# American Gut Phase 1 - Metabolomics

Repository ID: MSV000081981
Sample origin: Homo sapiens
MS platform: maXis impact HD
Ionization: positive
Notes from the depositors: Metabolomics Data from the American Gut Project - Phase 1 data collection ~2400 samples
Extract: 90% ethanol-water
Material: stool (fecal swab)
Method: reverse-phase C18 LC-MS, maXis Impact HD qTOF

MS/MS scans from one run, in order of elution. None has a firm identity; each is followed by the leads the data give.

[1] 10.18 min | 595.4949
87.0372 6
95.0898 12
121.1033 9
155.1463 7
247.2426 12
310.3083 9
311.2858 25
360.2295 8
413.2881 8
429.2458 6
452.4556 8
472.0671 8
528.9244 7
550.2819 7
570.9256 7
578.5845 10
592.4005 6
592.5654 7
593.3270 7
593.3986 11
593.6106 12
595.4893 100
Ion formula probably C36H67O6+. This scan alone may not settle the call.

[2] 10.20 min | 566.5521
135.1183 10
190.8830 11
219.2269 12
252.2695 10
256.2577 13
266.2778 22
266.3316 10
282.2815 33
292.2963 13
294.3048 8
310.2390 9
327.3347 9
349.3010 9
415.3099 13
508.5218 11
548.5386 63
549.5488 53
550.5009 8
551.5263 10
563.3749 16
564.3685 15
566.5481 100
Ion formula probably C36H72NO3+.

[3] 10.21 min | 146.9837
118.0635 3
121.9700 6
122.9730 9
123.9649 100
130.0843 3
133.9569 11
Likely inorganic or metal-containing ion.

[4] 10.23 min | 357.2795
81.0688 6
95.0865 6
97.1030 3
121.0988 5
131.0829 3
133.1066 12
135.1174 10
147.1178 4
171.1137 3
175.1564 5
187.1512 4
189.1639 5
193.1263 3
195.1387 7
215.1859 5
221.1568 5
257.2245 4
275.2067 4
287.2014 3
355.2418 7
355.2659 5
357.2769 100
Ion formula probably C24H37O2+.

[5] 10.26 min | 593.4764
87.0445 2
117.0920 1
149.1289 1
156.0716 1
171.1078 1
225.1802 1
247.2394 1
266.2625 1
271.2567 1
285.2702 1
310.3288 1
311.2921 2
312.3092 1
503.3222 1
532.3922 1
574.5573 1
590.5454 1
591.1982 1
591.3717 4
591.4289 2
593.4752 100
Ion formula probably C36H65O6+. This scan alone may not settle the call.

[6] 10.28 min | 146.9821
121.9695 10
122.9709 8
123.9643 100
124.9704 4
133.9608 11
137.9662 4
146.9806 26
Likely inorganic or metal-containing ion.

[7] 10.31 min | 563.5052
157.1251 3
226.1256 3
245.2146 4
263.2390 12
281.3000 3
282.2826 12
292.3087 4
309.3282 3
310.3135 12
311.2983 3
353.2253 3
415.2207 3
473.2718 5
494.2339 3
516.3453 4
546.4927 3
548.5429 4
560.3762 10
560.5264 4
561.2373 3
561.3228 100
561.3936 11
Ion formula C36H67O4+; adduct and structure open. This scan alone may not settle the call. Much of the strong signal is not assigned to this ion.

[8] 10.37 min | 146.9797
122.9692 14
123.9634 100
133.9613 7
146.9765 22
Likely inorganic or metal-containing ion.

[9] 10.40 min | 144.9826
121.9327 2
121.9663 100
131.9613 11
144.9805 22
Likely inorganic or metal-containing ion.

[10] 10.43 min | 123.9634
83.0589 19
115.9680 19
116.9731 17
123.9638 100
Likely inorganic or metal-containing ion. This scan alone may not settle the call.

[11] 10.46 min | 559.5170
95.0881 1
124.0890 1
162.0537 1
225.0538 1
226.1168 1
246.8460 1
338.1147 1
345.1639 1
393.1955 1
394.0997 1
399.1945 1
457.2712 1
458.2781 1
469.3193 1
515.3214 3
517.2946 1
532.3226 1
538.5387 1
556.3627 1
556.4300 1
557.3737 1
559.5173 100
Ion formula probably C34H68N2NaO2+. Another ion of the same compound would help confirm this.

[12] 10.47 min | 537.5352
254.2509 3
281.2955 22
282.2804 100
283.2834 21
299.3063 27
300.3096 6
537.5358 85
Ion formula C34H69N2O2+; adduct and structure open. This scan alone may not settle the call.
